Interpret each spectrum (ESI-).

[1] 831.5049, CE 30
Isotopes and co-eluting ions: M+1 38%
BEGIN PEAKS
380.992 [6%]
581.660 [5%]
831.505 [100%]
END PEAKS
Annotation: Composition C43H76O13P-; not identified further. This scan alone may not settle the call. It comes off at 8.6 min.

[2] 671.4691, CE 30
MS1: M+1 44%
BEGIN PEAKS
152.996 [36%] (C3H6O5P-)
227.817 [6%]
255.233 [100%] (C16H31O2-)
279.237 [21%]
391.229 [33%]
409.239 [15%]
625.560 [11%]
END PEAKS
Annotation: Composition C37H68O8P-; not identified further. Likely class: Glycerophospholipids. This scan alone may not settle the call. It comes off at 8.6 min.

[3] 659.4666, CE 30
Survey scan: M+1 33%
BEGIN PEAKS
255.233 [92%] (C16H31O2-)
423.251 [100%] (C20H40O7P-)
END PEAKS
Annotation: [M-H]- of C36H69O8P; a weak lead is CCCCCCC=CCCCCCCCC(=O)OC(COC(=O)CCCCCCCCCCCCCCC)COP(=O)(O)OC or something close to it. Likely class: Glycerophospholipids. It comes off at 8.6 min.
Structure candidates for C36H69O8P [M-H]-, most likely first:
- CCCCCCC=CCCCCCCCC(=O)OC(COC(=O)CCCCCCCCCCCCCCC)COP(=O)(O)OC (0.54)
- not listed (0.46)

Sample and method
Source: Ipomoea batatas
Mass spectrometer: Shimadzu LCMS-9030
Preparation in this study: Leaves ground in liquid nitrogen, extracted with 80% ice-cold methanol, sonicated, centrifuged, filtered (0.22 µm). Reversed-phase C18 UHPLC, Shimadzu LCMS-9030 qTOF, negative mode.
Material: leaves
Extract: 80% methanol
Strain: Atacama
Method: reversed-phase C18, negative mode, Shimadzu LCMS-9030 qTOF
Sample: chromatography: Reversed phase; Shim pack Velox C18 (100 x 2.1 mm, 2.7 um)
Title: Metabolomic profiles of sweet potato (Ipomoea batatas) cultivars: Insights into biochemical differences
Accession: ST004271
